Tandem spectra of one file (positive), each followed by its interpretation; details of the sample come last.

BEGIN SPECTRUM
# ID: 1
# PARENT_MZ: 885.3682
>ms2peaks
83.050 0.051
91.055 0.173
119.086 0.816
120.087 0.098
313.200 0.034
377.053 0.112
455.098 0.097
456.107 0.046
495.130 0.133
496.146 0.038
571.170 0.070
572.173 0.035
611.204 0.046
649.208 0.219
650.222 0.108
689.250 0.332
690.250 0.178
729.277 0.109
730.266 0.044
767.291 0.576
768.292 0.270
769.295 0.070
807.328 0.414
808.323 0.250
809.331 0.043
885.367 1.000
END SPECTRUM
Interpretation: [M+H]+ of C53H58O8P2; best candidate, uncertain: CC(C)(c1ccccc1)c1ccc(OP2(=O)OCC3(CO2)COP(=O)(Oc2ccc(C(C)(C)c4ccccc4)cc2C(C)(C)c2ccccc2)OC3)c(C(C)(C)c2ccccc2)c1. Confidence 0.55. tR 6.7 min.
Ranked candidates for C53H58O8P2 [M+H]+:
- CC(C)(c1ccccc1)c1ccc(OP2(=O)OCC3(CO2)COP(=O)(Oc2ccc(C(C)(C)c4ccccc4)cc2C(C)(C)c2ccccc2)OC3)c(C(C)(C)c2ccccc2)c1 (55%)
- something else (45%)
Peaks:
- 885.367 precursor
- 729.277 C41H47O8P2+
- 690.250 C38H44O8P2+•
- 649.208 C42H35O3P2+
- 571.170 C36H28O5P+
- 495.130 C30H25O3P2+
- 119.086 C9H11+
- 91.055 C7H7+
- 83.050 C5H7O+

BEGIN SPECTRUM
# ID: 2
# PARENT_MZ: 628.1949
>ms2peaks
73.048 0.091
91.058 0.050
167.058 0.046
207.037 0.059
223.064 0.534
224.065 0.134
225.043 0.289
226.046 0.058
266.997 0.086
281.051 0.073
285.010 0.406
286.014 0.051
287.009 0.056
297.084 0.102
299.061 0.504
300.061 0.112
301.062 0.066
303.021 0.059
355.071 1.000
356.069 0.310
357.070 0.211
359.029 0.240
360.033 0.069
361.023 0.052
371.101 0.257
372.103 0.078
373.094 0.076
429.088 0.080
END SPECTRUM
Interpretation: Reads as siloxane background ion. Confidence 0.95. tR 6.6 min.

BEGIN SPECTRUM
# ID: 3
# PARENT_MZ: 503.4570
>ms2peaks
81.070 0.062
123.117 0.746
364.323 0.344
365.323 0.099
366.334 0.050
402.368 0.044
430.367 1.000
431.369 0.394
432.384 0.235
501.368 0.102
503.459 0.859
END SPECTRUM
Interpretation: By mass alone: 123.117 C9H15+, 81.070 C6H9+. tR 6.0 min.

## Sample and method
Source: Escherichia coli
Mass spectrometer: impact HD
Extract: methanol-water (4:1)
Data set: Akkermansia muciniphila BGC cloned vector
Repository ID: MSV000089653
